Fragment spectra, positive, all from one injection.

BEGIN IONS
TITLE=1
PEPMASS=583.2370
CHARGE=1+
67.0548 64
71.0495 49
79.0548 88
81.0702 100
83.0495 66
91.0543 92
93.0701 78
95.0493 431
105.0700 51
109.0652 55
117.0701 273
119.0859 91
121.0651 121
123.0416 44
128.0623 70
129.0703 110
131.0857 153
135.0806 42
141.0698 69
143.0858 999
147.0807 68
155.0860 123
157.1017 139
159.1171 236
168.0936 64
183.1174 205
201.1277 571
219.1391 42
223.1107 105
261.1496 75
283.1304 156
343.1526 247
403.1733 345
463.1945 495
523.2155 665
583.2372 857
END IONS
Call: Assigned ions: 523.2155 C24H36NaO11+, 143.0858 C11H11+. Tentative composition C26H40NaO13+. (p = 0.74). Retention 244 s.

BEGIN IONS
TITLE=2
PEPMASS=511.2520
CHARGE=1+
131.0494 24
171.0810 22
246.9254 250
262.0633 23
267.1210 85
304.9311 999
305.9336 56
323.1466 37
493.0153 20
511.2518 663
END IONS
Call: Tentative composition C24H40NaO10+. A better scan would help confirm this. Much of the strong signal is not assigned to this ion. Retention 240 s.

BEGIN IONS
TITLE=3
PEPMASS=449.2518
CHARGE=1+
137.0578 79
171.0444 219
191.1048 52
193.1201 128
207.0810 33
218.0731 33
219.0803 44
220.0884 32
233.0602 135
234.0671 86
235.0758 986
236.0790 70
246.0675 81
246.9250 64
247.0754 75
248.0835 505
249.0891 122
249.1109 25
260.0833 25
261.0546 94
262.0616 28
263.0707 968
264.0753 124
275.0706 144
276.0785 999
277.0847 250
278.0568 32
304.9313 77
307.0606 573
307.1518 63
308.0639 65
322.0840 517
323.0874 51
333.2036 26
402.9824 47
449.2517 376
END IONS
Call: Tentative composition C23H38NaO7+. A better scan would help confirm this. Much of the strong signal is not assigned to this ion. Retention 242 s.

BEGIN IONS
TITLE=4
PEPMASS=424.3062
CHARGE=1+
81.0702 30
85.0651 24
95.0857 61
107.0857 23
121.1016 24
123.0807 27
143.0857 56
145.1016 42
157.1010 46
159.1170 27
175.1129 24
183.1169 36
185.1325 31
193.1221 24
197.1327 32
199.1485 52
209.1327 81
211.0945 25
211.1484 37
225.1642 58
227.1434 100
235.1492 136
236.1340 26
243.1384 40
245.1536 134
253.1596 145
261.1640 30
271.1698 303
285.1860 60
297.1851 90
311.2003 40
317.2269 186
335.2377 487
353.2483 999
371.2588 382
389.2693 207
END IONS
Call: Fragments: 389.2693 C24H37O4+, 371.2588 C24H35O3+, 353.2483 C24H33O2+, 335.2377 C24H31O+. [M+NH4]+ of C24H38O5; best candidate, uncertain: 7-Ketodeoxycholic acid, CC(CCC(=O)O)C1CCC2C3C(=O)CC4CC(O)CCC4(C)C3CC(O)C12C. Likely class: Steroids and steroid derivatives. (p = 0.66). Retention 240 s.
Structure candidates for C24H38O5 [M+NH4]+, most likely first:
7-Ketodeoxycholic acid, CC(CCC(=O)O)C1CCC2C3C(=O)CC4CC(O)CCC4(C)C3CC(O)C12C 0.66
not listed 0.34

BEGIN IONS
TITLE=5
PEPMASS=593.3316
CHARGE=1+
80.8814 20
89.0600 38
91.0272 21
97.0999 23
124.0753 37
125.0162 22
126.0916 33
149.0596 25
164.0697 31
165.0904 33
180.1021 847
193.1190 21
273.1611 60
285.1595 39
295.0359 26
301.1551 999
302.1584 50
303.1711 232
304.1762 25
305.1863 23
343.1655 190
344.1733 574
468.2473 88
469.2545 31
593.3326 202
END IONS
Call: Fragment formulas: 303.1711 C17H23N2O3+, 301.1551 C17H21N2O3+, 180.1021 C10H14NO2+. [M+H]+ of C33H44N4O6; best candidate, uncertain: Urobilinogen, CCC1=C(C)C(Cc2[nH]c(Cc3[nH]c(CC4NC(=O)C(C)=C4CC)c(C)c3CCC(=O)O)c(CCC(=O)O)c2C)NC1=O. Likely class: Tetrapyrroles and derivatives. (p = 0.56). Retention 243 s.
Structure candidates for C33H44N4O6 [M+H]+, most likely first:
Urobilinogen, CCC1=C(C)C(Cc2[nH]c(Cc3[nH]c(CC4NC(=O)C(C)=C4CC)c(C)c3CCC(=O)O)c(CCC(=O)O)c2C)NC1=O 0.56
CCC=C(C)C(Cc1[nH]c(C=C2N=C(CC3NC(=O)C(C)=C3CC)C(C)=C2CCC(=O)O)c(CCC(=O)O)c1C)NC=O 0.05
not listed 0.39

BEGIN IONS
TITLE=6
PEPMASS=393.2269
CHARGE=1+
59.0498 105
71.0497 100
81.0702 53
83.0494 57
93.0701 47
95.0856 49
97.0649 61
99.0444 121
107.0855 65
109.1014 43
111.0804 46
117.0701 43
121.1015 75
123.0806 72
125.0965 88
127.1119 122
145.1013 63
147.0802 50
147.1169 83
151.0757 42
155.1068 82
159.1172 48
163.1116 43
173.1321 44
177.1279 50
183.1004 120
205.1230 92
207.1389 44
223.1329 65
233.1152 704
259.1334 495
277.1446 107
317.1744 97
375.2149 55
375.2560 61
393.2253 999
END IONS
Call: Peaks explained: 233.1152 C12H18NaO3+, 127.1119 C8H15O+. Tentative composition C20H34NaO6+. (p = 0.54). Retention 242 s.

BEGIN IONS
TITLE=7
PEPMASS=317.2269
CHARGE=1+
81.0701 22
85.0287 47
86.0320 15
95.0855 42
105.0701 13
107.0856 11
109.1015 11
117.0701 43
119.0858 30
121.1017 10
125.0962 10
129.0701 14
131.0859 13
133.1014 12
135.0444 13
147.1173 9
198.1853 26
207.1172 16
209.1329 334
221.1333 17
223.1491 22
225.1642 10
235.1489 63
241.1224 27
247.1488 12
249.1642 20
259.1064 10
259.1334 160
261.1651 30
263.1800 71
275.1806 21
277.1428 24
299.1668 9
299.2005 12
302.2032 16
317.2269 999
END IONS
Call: Tentative composition C24H29+. May be an in-source fragment. (p = 0.86). Retention 240 s.

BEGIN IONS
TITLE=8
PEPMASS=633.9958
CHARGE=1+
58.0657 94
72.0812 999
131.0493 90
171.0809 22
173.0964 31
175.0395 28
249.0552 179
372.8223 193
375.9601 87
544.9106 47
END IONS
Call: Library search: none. No confident formula. Small ions: 72.0812 C4H10N+, 58.0657 C3H8N+. Retention 242 s.

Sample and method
Sample origin: Homo sapiens
Acquired on: Q Exactive
Preparation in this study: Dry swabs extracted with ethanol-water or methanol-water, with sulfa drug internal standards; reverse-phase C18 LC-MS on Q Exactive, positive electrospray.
This injection: clinical group: Staphylococcus aureus device infection; time: day 2; material: feces swab; extract: ethanol-water (9:1); treatment: bacteriophage therapy with antibiotics; method: C18 reverse phase, positive ESI, Q Exactive
Dataset: Bacteriophage
